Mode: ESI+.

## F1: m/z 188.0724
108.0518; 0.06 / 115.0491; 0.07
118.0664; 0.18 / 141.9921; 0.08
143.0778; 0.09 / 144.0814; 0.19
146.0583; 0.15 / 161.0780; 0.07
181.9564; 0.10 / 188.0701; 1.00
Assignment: The ion is C11H10NO2+. This scan alone may not settle the call. Retention 0.9 min.

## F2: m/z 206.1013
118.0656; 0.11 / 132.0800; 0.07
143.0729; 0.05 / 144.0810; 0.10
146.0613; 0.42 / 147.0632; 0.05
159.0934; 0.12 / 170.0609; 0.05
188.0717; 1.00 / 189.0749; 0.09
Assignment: Fragments with one fitting formula: 144.0810 C10H10N+, 118.0656 C8H8N+. Formula: undetermined. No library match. Retention 1.0 min.

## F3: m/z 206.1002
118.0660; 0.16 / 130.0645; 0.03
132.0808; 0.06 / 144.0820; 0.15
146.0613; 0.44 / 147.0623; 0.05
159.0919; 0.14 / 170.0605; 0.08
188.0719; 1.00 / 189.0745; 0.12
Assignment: Fragments with one fitting formula: 144.0820 C10H10N+, 132.0808 C9H10N+, 118.0660 C8H8N+. Formula: undetermined. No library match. Retention 1.0 min.

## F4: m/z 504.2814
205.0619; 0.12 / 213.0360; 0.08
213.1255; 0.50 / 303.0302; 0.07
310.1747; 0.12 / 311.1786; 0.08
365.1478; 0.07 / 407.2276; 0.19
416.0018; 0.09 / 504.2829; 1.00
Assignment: Ion formula probably C25H38N5O6+. This scan alone may not settle the call. Retention 1.0 min.
Peaks:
205.0619 = C10H9N2O3+
365.1478 = C16H21N4O6+ (C9H17N lost)
407.2276 = C20H31N4O5+ (C5H7NO lost)
504.2829 = C25H38N5O6+ (precursor)
Candidates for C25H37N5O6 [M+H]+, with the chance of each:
O=C(O)C1CCCN1C(=O)C1CCCN1C(=O)C1CCCN1C(=O)C1CCCN1C(=O)C1CCCN1: 0.10
not listed: 0.90

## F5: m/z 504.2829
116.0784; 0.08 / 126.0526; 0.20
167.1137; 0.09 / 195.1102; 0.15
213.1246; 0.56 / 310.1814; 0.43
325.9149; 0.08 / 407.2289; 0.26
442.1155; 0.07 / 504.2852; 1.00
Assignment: Ion formula probably C25H38N5O6+. Retention 1.1 min.
Peaks:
167.1137 = C4H15N4O3+
213.1246 = C10H17N2O3+
310.1814 = C20H24NO2+ (C5H14N4O4 lost)
407.2289 = C20H31N4O5+ (C5H7NO lost)
504.2852 = C25H38N5O6+ (precursor)
Candidates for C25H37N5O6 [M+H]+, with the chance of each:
O=C(O)C1CCCN1C(=O)C1CCCN1C(=O)C1CCCN1C(=O)C1CCCN1C(=O)C1CCCN1: 0.15
not listed: 0.85

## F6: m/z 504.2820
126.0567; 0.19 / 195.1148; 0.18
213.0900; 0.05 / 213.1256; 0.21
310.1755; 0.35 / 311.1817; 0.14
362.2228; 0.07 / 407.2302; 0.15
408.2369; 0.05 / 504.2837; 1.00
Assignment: Ion formula probably C25H38N5O6+. Retention 1.2 min.
Peaks:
213.0900 = C14H13O2+
310.1755 = C15H24N3O4+ (C10H14N2O2 lost)
362.2228 = C23H28N3O+ (C2H10N2O5 lost)
407.2302 = C20H31N4O5+ (C5H7NO lost)
504.2837 = C25H38N5O6+ (precursor)
Candidates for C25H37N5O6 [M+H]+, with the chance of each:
O=C(O)C1CCCN1C(=O)C1CCCN1C(=O)C1CCCN1C(=O)C1CCCN1C(=O)C1CCCN1: 0.16
NCCCCC(NC(=O)C1CCCN1C(=O)C1CCCN1)C(=O)NC(Cc1ccc(O)cc1)C(=O)O (in silico): 0.03
not listed: 0.81

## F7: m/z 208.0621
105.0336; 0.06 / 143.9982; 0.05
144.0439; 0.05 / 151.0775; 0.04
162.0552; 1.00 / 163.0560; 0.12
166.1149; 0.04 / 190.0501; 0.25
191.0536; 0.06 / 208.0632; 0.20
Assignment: Ion C10H10NO4+, likely [M+H]+ of C10H9NO4; structure open. This scan alone may not settle the call. Retention 1.5 min.
Peaks:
105.0336 = C7H5O+ (C3H5NO3 lost)
144.0439 = C9H6NO+ (CH2O2 + H2O lost)
162.0552 = C9H8NO2+ (CH2O2 lost)
190.0501 = C10H8NO3+ (H2O lost)

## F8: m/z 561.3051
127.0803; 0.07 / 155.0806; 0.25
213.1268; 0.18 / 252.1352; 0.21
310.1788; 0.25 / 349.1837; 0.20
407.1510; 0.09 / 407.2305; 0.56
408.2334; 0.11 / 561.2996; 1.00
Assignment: Ion C27H41N6O7+, likely [M+H]+ of C27H40N6O7; structure open. Likely class: Polypeptides. This scan alone may not settle the call. Retention 1.6 min.
Peaks:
213.1268 = C15H17O+
252.1352 = C12H18N3O3+
349.1837 = C12H25N6O6+
561.2996 = C27H41N6O7+ (precursor)
Candidates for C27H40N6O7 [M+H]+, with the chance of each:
NCC(=O)N1CCCC1C(=O)N1CCCC1C(=O)N1CCCC1C(=O)N1CCCC1C(=O)N1CCCC1C(=O)O: 0.43
O=C(NCC(=O)N1CCCC1C(=O)N1CCCC1C(=O)N1CCCC1C(=O)N1CCCC1C(=O)O)C1CCCN1 (in silico): 0.06
not listed: 0.51

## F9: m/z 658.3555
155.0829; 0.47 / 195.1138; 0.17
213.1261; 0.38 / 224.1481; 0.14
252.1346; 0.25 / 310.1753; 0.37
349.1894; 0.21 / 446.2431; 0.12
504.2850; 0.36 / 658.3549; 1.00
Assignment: Ion C32H48N7O8+, likely [M+H]+ of C32H47N7O8; structure open. This scan alone may not settle the call. Retention 1.8 min.
Peaks:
155.0829 = C7H11N2O2+
195.1138 = C10H15N2O2+
252.1346 = C12H18N3O3+
658.3549 = C32H48N7O8+ (precursor)
Candidates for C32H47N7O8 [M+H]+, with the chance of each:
NCC(=O)N1CCCC1C(=O)N1CCCC1C(=O)N1CCCC1C(=O)N1CCCC1C(=O)N1CCCC1C(=O)N1CCCC1C(=O)O (in silico): 0.13
not listed: 0.87

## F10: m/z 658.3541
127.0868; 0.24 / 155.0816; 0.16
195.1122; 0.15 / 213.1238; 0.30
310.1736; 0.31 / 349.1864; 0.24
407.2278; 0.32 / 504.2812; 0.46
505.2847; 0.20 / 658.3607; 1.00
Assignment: Ion C32H48N7O8+, likely [M+H]+ of C32H47N7O8; structure open. This scan alone may not settle the call. Retention 1.8 min.
Peaks:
127.0868 = C6H11N2O+
155.0816 = C7H11N2O2+
195.1122 = C10H15N2O2+
213.1238 = C10H17N2O3+
310.1736 = C10H24N5O6+
658.3607 = C32H48N7O8+ (precursor)
Candidates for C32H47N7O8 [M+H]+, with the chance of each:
NCC(=O)N1CCCC1C(=O)N1CCCC1C(=O)N1CCCC1C(=O)N1CCCC1C(=O)N1CCCC1C(=O)N1CCCC1C(=O)O (in silico): 0.13
not listed: 0.87

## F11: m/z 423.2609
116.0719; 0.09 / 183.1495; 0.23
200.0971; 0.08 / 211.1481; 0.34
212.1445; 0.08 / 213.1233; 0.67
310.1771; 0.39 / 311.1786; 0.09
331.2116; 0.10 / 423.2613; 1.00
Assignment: Ion C21H35N4O5+, likely [M+H]+ of C21H34N4O5; structure open. Retention 1.8 min.
Peaks:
116.0719 = C5H10NO2+
183.1495 = C10H19N2O+
211.1481 = C16H19+
212.1445 = C15H18N+
213.1233 = C10H17N2O3+
310.1771 = C15H24N3O4+ (C6H11NO lost)
331.2116 = C18H27N4O2+ (C3H8O3 lost)
423.2613 = C21H35N4O5+ (precursor)
Candidates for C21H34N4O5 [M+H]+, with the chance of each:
CCC(C)C(N)C(=O)N1CCCC1C(=O)N1CCCC1C(=O)N1CCCC1C(=O)O (in silico): 0.09
CC(C)CC(N)C(=O)N1CCCC1C(=O)N1CCCC1C(=O)N1CCCC1C(=O)O (in silico): 0.06
not listed: 0.85

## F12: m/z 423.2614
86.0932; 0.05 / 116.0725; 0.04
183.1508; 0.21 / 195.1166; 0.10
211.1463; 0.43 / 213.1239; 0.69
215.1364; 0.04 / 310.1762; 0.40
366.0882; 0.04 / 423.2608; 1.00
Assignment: Ion C21H35N4O5+, likely [M+H]+ of C21H34N4O5; structure open. Likely class: Polypeptides. This scan alone may not settle the call. Retention 1.8 min.
Peaks:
195.1166 = C15H15+
213.1239 = C10H17N2O3+
310.1762 = C15H24N3O4+ (C6H11NO lost)
423.2608 = C21H35N4O5+ (precursor)
Candidates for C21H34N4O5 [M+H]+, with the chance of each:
CC(C)CC(N)C(=O)N1CCCC1C(=O)N1CCCC1C(=O)N1CCCC1C(=O)O (in silico): 0.09
CCC(C)C(N)C(=O)N1CCCC1C(=O)N1CCCC1C(=O)N1CCCC1C(=O)O (in silico): 0.08
not listed: 0.83

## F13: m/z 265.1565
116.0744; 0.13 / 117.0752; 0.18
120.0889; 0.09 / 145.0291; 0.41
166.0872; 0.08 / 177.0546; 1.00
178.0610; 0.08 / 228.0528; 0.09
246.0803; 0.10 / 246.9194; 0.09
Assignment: [M+H]+ of C14H20N2O3; a weak lead is Feruloylputrescine, COc1cc(C=CC(=O)NCCCCN)ccc1O or something close to it. Retention 1.8 min.
Peaks:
145.0291 = C9H5O2+ (C5H16N2O lost)
166.0872 = C9H12NO2+ (C5H9NO lost)
177.0546 = C10H9O3+ (C4H12N2 lost)
Candidates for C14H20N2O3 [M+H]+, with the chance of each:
Feruloylputrescine, COc1cc(C=CC(=O)NCCCCN)ccc1O: 0.45
COc1ccc(C=CC(=O)NCCCCN)cc1O: 0.09
not listed: 0.46

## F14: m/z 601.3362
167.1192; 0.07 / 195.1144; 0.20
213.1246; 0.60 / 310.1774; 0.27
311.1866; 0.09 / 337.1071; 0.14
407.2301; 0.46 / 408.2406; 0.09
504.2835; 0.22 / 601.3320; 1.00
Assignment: Ion formula probably C30H45N6O7+. Retention 1.8 min.
Peaks:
167.1192 = C9H15N2O+
195.1144 = C10H15N2O2+
213.1246 = C10H17N2O3+
310.1774 = C15H24N3O4+
337.1071 = C20H17O5+
504.2835 = C25H38N5O6+ (C5H7NO lost)
601.3320 = C30H45N6O7+ (precursor)
Candidates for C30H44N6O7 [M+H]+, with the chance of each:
O=C(O)C1CCCN1C(=O)C1CCCN1C(=O)C1CCCN1C(=O)C1CCCN1C(=O)C1CCCN1C(=O)C1CCCN1: 0.14
not listed: 0.86

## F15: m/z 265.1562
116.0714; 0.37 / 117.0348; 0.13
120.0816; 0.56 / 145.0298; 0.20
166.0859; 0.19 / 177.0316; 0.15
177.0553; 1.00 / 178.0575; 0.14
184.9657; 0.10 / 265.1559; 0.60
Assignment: [M+H]+ of C14H20N2O3; a weak lead is Feruloylputrescine, COc1cc(C=CC(=O)NCCCCN)ccc1O or something close to it. Retention 1.9 min.
Peaks:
116.0714 = C5H10NO2+ (C9H11NO lost)
117.0348 = C8H5O+ (C6H16N2O2 lost)
120.0816 = C8H10N+ (C6H11NO3 lost)
166.0859 = C9H12NO2+ (C5H9NO lost)
177.0553 = C10H9O3+ (C4H12N2 lost)
265.1559 = C14H21N2O3+ (precursor)
Candidates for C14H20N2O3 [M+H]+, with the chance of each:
Feruloylputrescine, COc1cc(C=CC(=O)NCCCCN)ccc1O: 0.34
COc1ccc(C=CC(=O)NCCCCN)cc1O: 0.07
not listed: 0.59

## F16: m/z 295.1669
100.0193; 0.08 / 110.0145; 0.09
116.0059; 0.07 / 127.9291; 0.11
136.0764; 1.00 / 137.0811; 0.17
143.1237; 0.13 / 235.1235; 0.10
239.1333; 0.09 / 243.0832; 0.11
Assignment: [M+H]+ of C15H22N2O4; a weak lead is H-Tyr-Ile-OH, CCC(C)C(NC(=O)C(N)Cc1ccc(O)cc1)C(=O)O or something close to it. Likely class: Carboxylic acids and derivatives. Retention 1.9 min.
Peaks:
136.0764 = C8H10NO+ (C7H13NO3 lost)
Candidates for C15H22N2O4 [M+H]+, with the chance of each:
H-Tyr-Ile-OH, CCC(C)C(NC(=O)C(N)Cc1ccc(O)cc1)C(=O)O: 0.07
H-Tyr-Leu-OH, CC(C)CC(NC(=O)C(N)Cc1ccc(O)cc1)C(=O)O: 0.03
not listed: 0.90

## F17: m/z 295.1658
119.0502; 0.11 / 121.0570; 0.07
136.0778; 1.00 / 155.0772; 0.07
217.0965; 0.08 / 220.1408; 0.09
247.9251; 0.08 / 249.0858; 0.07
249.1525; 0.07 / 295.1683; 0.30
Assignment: Ion formula probably C15H23N2O4+. Much of the strong signal is not assigned to this ion. Retention 1.9 min.

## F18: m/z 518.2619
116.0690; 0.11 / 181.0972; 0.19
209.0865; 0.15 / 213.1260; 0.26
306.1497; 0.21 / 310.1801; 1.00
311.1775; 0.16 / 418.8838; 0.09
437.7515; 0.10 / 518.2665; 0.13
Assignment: Ion C25H36N5O7+, likely [M+H]+ of C25H35N5O7; structure open. This scan alone may not settle the call. Retention 2.0 min.
Peaks:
181.0972 = C9H13N2O2+
209.0865 = C5H13N4O5+
306.1497 = C20H20NO2+
310.1801 = C20H24NO2+
518.2665 = C25H36N5O7+ (precursor)
Candidates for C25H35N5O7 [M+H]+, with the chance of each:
O=C1CCC(C(=O)N2CCCC2C(=O)N2CCCC2C(=O)N2CCCC2C(=O)N2CCCC2C(=O)O)N1 (in silico): 0.15
not listed: 0.85

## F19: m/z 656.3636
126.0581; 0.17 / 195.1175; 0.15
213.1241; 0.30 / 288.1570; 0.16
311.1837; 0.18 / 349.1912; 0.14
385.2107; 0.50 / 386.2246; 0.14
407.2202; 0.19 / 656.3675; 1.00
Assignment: Ion C29H50N7O10+, likely [M+H]+ of C29H49N7O10; structure open. Likely class: Polypeptides. This scan alone may not settle the call. Retention 2.1 min.
Peaks:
195.1175 = C15H15+
213.1241 = C10H17N2O3+
349.1912 = C22H25N2O2+
386.2246 = C13H32N5O8+
656.3675 = C29H50N7O10+ (precursor)
Candidates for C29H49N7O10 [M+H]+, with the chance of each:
CC(N)C(=O)NC(C(=O)NC(C(=O)N1CCCC1C(=O)N1CCCC1C(=O)NC(C(=O)NC(C)C(=O)O)C(C)O)C(C)O)C(C)C (in silico): 0.12
not listed: 0.88

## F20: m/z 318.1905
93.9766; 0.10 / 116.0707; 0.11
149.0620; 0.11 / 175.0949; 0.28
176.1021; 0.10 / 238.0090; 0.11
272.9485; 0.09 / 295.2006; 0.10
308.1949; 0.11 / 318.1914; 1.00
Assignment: Ion formula probably C15H28NO6+. This scan alone may not settle the call. Retention 2.1 min.

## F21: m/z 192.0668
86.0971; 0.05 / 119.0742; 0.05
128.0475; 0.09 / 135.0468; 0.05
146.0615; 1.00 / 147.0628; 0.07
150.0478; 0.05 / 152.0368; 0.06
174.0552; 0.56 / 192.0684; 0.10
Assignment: The ion is C10H10NO3+. This scan alone may not settle the call. Retention 2.1 min.

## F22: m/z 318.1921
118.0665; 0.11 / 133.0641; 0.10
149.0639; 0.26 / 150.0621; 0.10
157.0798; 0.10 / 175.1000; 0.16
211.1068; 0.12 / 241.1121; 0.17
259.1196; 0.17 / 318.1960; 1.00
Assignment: Losses from the precursor: C3H9N to 259.1196. Formula: undetermined. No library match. Retention 2.1 min.

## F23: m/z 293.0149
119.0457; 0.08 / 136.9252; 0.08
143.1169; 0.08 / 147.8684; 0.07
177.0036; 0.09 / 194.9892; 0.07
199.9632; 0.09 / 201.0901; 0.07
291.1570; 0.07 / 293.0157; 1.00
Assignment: Ion formula probably C9H10N4NaO2S2+. This scan alone may not settle the call. Retention 2.2 min.

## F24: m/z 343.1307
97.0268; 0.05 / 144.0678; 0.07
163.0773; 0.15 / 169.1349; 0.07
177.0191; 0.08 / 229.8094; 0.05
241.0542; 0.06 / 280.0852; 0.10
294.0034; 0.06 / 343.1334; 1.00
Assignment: Fragments with one fitting formula: 169.1349 C9H17N2O+. Formula: undetermined. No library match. Retention 2.3 min.

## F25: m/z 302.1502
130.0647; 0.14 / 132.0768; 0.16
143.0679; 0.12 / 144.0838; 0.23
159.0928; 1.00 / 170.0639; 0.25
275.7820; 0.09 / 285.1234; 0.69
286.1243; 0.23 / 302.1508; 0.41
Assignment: [M+H]+ of C16H19N3O3; probably trp-pro, NC(Cc1c[nH]c2ccccc12)C(=O)N1CCCC1C(=O)O or a near isomer. Likely class: Carboxylic acids and derivatives. This scan alone may not settle the call. Retention 2.3 min.
Peaks:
130.0647 = C9H8N+ (C7H12N2O3 lost)
132.0768 = C4H10N3O2+ (C12H10O lost)
159.0928 = C10H11N2+ (C6H9NO3 lost)
285.1234 = C16H17N2O3+ (NH3 lost)
302.1508 = C16H20N3O3+ (precursor)
Candidates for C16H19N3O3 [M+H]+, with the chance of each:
trp-pro, NC(Cc1c[nH]c2ccccc12)C(=O)N1CCCC1C(=O)O: 0.89
not listed: 0.11

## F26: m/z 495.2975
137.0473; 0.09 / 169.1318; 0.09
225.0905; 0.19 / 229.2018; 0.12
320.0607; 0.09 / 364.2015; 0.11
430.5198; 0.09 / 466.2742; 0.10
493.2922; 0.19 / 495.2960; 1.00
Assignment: Ion formula probably C28H39N4O4+. This scan alone may not settle the call. Retention 2.3 min.

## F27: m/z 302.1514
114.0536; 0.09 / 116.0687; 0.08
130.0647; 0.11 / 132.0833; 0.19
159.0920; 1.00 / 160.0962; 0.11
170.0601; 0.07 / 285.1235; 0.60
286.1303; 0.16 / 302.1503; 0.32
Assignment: [M+H]+ of C16H19N3O3; probably trp-pro, NC(Cc1c[nH]c2ccccc12)C(=O)N1CCCC1C(=O)O or a near isomer. Likely class: Carboxylic acids and derivatives. Retention 2.3 min.
Peaks:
130.0647 = C9H8N+ (C7H12N2O3 lost)
159.0920 = C10H11N2+ (C6H9NO3 lost)
170.0601 = C11H8NO+ (C5H12N2O2 lost)
285.1235 = C16H17N2O3+ (NH3 lost)
302.1503 = C16H20N3O3+ (precursor)
Candidates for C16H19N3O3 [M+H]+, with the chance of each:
trp-pro, NC(Cc1c[nH]c2ccccc12)C(=O)N1CCCC1C(=O)O: 0.89
not listed: 0.11

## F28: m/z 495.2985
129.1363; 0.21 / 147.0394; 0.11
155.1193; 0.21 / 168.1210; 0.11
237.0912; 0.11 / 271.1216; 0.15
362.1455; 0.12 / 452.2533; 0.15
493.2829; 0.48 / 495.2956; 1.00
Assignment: The ion is C28H39N4O4+. This scan alone may not settle the call. Retention 2.3 min.

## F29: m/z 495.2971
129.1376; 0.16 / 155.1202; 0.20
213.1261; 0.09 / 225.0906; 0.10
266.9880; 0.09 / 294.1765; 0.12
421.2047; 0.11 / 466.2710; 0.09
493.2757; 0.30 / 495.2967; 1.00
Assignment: Ion formula probably C28H39N4O4+. This scan alone may not settle the call. Retention 2.4 min.

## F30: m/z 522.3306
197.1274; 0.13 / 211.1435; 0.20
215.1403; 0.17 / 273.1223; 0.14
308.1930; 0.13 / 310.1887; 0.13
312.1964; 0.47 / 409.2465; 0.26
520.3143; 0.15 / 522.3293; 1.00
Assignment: Ion C26H44N5O6+, likely [M+H]+ of C26H43N5O6; structure open. Likely class: Polypeptides. This scan alone may not settle the call. Retention 2.5 min.
Peaks:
211.1435 = C11H19N2O2+
215.1403 = C10H19N2O3+
308.1930 = C11H26N5O5+
310.1887 = C14H24N5O3+
312.1964 = C20H26NO2+
522.3293 = C26H44N5O6+ (precursor)
Candidates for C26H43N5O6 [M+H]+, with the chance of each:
CCC(C)C(N)C(=O)N1CCCC1C(=O)N1CCCC1C(=O)N1CCCC1C(=O)NC(C(=O)O)C(C)C (in silico): 0.08
CC(C)CC(N)C(=O)N1CCCC1C(=O)N1CCCC1C(=O)N1CCCC1C(=O)NC(C(=O)O)C(C)C (in silico): 0.07
not listed: 0.85

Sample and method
Sample origin: Homo sapiens
MS platform: impact
Material: feces
Clinical group: healthy
Extract: ethanol-water (9:1)
Method: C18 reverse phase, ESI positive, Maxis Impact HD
Time: day 12
Data set: Malawi Legume Study
